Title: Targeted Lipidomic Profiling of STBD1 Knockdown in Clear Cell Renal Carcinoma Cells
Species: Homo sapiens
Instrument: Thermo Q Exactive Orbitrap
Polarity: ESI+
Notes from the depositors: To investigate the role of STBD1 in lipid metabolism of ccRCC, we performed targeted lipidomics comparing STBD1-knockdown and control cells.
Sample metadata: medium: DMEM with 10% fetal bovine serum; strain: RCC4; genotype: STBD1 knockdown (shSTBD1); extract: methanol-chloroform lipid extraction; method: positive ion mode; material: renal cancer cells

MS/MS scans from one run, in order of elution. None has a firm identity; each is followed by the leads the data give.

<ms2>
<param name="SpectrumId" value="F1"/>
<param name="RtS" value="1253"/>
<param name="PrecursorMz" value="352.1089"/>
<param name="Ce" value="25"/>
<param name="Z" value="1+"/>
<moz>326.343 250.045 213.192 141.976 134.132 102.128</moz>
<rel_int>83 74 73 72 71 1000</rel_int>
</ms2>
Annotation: By mass alone: 102.128 C6H16N+. Ranked ion formulas (unconfirmed): C9H22NO13+ (score 0.25, explains 54%). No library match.

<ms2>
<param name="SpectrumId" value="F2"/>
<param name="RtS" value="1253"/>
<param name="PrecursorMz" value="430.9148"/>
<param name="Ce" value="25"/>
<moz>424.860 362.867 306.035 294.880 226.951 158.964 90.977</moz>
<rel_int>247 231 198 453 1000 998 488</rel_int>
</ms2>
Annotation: Probably not a sample metabolite as such: salt cluster ion, C6H6O12Na7+. (p = 0.84)

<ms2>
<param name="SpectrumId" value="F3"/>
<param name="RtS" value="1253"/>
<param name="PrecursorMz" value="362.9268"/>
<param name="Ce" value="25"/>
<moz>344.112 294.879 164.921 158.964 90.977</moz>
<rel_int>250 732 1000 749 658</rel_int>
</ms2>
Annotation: Likely inorganic or metal-containing ion. (p = 0.65)

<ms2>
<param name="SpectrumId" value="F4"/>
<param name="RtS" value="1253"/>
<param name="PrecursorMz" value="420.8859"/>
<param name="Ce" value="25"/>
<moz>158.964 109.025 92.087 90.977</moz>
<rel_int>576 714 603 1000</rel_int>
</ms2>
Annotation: Likely inorganic or metal-containing ion. A better scan would help confirm this. (p = 0.78)

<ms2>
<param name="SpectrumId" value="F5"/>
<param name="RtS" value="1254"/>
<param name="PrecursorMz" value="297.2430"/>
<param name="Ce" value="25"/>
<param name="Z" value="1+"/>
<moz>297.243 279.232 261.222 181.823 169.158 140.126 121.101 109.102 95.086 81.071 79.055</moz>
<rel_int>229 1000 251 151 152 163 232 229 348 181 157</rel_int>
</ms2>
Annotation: The ion is C18H33O3+.

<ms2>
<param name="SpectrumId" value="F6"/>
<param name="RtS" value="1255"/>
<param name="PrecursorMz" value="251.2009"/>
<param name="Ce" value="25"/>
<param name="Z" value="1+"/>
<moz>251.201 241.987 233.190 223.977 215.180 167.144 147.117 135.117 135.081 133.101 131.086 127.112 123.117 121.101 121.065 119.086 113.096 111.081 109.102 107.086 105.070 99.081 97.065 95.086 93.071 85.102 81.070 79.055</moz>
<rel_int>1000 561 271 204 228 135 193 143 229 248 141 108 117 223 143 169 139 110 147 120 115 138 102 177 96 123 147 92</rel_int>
<ion>"C16H27O2+ (precursor)" "" "C16H25O+ (loss of H2O)" "" "C16H23+ (loss of 2 H2O)" "C11H19O+ (loss of C5H8O)" "C11H15+" "C10H15+" "C9H11O+" "C10H13+" "C10H11+" "C8H15O+" "C9H15+" "C9H13+" "C8H9O+" "C9H11+" "C7H13O+" "C7H11O+" "C8H13+" "C8H11+" "C8H9+" "C6H11O+" "C6H9O+" "C7H11+" "C7H9+" "C6H13+" "C6H9+" "C6H7+"</ion>
</ms2>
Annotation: The ion is C16H27O2+. (p = 0.91)

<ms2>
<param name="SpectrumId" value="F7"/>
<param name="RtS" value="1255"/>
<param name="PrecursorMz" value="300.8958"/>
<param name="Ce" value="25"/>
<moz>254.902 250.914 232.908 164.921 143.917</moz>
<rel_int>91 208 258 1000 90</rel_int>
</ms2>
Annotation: Likely inorganic or metal-containing ion. (p = 0.80)

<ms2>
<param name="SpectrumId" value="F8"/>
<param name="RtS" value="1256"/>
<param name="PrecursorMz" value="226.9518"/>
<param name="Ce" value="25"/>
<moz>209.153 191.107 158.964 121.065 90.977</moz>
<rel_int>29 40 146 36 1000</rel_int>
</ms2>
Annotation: Probably not a sample metabolite as such: salt cluster ion, C3HO4F3Na3+. (p = 0.97)

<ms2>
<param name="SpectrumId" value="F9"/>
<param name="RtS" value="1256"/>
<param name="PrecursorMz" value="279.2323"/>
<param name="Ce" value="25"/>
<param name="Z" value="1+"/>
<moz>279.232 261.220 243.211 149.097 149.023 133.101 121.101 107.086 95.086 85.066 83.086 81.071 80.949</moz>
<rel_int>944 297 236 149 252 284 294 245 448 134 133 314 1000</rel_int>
<ion>"C18H31O2+ (precursor)" "" "" "C10H13O+" "" "C10H13+" "C9H13+" "C8H11+" "C7H11+" "C5H9O+" "C6H11+" "C6H9+" ""</ion>
</ms2>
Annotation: The ion is C18H31O2+. (p = 1.00)

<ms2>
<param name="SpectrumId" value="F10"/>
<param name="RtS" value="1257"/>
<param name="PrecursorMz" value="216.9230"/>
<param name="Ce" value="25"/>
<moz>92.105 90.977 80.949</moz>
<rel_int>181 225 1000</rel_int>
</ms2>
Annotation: Probably not a sample metabolite as such: salt cluster ion, C2H2O4ClNa4+. A better scan would help confirm this. (p = 0.95) The spectrum may be mixed.

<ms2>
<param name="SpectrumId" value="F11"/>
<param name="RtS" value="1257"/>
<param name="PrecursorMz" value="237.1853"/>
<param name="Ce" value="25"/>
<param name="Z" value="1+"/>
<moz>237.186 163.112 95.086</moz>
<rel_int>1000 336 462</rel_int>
<ion>"C15H25O2+ (precursor)" "C11H15O+ (loss of C4H10O)" "C7H11+"</ion>
</ms2>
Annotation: The ion is C15H25O2+. A better scan would help confirm this. (p = 0.97) The spectrum may be mixed.

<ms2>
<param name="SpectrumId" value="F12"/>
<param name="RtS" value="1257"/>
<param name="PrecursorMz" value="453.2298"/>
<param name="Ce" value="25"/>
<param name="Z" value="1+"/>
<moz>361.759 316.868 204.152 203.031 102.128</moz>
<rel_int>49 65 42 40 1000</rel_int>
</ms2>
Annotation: By mass alone: 102.128 C6H16N+. No confident formula. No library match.

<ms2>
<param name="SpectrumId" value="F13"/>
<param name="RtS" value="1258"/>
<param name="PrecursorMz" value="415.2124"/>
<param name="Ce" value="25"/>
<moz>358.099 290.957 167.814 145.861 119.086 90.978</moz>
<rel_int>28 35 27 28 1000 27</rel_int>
<ion>"" "" "" "" "C9H11+" ""</ion>
</ms2>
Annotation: Tentative composition C24H31O6+. (p = 0.62).
Ranked candidates for C24H32O7 [M+H-H2O]+: Schizandrin, COc1cc2c(c(OC)c1OC)-c1c(cc(OC)c(OC)c1OC)CC(C)(O)C(C)C2, p=0.49; none of these, p=0.51

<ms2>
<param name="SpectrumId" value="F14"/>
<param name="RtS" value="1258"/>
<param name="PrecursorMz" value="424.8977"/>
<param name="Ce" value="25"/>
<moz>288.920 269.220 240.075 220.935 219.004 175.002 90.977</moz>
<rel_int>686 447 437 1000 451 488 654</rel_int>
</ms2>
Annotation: Likely inorganic or metal-containing ion. A better scan would help confirm this. (p = 0.78) The spectrum may be mixed.

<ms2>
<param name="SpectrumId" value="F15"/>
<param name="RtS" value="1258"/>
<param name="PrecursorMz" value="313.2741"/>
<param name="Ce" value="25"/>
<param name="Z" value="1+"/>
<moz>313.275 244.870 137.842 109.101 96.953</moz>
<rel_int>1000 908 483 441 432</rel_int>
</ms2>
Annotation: Tentative composition C19H37O3+. A better scan would help confirm this. Some main peaks are unassigned, so the spectrum may be mixed. The spectrum may be mixed.

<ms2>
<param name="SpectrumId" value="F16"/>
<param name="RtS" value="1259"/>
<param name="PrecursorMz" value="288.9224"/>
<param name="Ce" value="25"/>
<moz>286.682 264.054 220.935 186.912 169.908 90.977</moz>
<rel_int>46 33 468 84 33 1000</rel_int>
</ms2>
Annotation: Likely inorganic or metal-containing ion. (p = 0.80)

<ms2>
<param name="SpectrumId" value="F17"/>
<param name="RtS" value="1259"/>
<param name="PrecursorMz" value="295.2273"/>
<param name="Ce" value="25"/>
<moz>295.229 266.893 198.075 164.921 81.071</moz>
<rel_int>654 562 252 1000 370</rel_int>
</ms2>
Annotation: Tentative composition C18H31O3+. A better scan would help confirm this. Some main peaks are unassigned, so the spectrum may be mixed. The spectrum may be mixed.

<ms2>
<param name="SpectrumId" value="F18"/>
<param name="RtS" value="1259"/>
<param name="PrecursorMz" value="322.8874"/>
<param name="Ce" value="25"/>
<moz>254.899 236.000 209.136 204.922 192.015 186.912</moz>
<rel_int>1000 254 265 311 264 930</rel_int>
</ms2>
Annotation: Likely inorganic or metal-containing ion. (p = 0.80)

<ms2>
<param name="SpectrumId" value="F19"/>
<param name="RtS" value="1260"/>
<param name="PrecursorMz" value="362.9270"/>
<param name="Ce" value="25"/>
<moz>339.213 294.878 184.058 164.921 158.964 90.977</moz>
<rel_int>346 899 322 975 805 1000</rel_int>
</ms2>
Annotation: Likely inorganic or metal-containing ion. (p = 0.80)
